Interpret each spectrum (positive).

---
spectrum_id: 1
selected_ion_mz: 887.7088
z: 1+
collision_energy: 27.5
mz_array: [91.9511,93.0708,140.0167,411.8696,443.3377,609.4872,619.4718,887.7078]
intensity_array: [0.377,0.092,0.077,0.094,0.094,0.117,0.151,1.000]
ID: Composition C56H96NaO6+; not identified further. This scan alone may not settle the call. It comes off at 19.7 min.

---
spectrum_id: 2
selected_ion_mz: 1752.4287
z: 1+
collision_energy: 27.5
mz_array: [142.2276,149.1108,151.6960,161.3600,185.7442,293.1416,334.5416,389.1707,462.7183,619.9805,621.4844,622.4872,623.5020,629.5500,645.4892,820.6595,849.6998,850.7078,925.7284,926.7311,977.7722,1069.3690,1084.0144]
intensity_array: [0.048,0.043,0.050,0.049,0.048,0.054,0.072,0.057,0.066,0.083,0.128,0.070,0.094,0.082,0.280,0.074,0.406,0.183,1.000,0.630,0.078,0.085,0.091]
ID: Best ion formula, uncertain: C112H192NaO12+. This ion alone may not settle the call. Much of the strong signal is not assigned to this ion. It comes off at 19.7 min.

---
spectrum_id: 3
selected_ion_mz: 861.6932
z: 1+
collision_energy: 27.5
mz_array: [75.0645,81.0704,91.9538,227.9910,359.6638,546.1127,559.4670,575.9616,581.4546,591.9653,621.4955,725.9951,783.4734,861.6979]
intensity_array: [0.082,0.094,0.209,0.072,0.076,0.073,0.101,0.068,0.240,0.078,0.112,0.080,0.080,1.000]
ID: Composition C54H94NaO6+; not identified further. This scan alone may not settle the call. It comes off at 19.6 min.

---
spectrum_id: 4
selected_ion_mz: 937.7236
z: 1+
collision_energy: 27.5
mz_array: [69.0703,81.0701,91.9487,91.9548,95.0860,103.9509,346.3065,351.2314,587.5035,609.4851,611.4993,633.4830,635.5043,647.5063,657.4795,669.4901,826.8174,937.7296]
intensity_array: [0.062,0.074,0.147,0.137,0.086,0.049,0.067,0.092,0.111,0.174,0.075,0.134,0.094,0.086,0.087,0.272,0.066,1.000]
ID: Best ion formula, uncertain: C60H98NaO6+. It comes off at 19.6 min.
Peak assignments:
- 937.7296 = C60H98NaO6+ precursor
- 611.4993 = C38H68NaO4+
- 609.4851 = C38H66NaO4+
- 95.0860 = C7H11+
- 81.0701 = C6H9+
- 69.0703 = C5H9+

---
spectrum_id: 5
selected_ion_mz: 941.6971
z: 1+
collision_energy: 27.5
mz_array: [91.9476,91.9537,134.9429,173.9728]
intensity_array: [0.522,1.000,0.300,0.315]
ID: Best ion formula, uncertain: C59H98KO6+. This ion alone may not settle the call. Much of the strong signal is not assigned to this ion. It comes off at 19.7 min.

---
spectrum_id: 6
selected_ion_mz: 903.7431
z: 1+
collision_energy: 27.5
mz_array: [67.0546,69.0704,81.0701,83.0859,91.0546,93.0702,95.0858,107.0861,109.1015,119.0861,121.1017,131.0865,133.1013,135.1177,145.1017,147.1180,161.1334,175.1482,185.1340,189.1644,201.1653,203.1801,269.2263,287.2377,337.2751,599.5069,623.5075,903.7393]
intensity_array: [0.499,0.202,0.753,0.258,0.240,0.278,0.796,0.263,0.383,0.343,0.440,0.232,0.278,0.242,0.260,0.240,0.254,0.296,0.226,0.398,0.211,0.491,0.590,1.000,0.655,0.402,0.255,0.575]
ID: Fragments with one fitting formula: 161.1334 C12H17+, 147.1180 C11H15+, 145.1017 C11H13+, 135.1177 C10H15+, 133.1013 C10H13+, 131.0865 C10H11+, 121.1017 C9H13+, 119.0861 C9H11+, 109.1015 C8H13+, 107.0861 C8H11+, 95.0858 C7H11+, 93.0702 C7H9+, 91.0546 C7H7+, 83.0859 C6H11+, 81.0701 C6H9+, 69.0704 C5H9+, 67.0546 C5H7+. It comes off at 19.7 min.

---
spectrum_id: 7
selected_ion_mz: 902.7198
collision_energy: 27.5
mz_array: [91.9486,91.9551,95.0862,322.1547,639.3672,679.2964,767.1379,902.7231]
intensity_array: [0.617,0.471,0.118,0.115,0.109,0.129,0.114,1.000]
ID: Composition C56H97NNaO6+; not identified further. This ion alone may not settle the call. Much of the strong signal is not assigned to this ion. It comes off at 19.6 min.

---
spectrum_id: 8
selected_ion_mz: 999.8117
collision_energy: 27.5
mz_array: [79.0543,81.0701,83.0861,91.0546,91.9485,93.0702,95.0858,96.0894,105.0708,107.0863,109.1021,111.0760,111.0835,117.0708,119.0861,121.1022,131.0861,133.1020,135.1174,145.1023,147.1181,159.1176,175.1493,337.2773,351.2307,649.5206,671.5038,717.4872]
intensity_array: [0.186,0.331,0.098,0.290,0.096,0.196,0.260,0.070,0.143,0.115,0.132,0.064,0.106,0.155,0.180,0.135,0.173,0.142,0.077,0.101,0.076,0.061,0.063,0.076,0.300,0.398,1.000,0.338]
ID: Fragments with one fitting formula: 159.1176 C12H15+, 147.1181 C11H15+, 145.1023 C11H13+, 135.1174 C10H15+, 133.1020 C10H13+, 131.0861 C10H11+, 121.1022 C9H13+, 119.0861 C9H11+, 117.0708 C9H9+, 109.1021 C8H13+, 107.0863 C8H11+, 105.0708 C8H9+, 95.0858 C7H11+, 93.0702 C7H9+, 91.0546 C7H7+, 83.0861 C6H11+, 81.0701 C6H9+, 79.0543 C6H7+. The spectrum may be mixed. It comes off at 19.6 min.

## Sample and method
Sample origin: Mus musculus
Instrument: Thermo Q Exactive Orbitrap
Sample: treatment: dimethyl fumarate; material: blood plasma; medium: control diet; chromatography: Reversed phase; Thermo Acclaim C30 (150 x 2.1mm,3um); sample source: Plasma; diet: ctrl
Data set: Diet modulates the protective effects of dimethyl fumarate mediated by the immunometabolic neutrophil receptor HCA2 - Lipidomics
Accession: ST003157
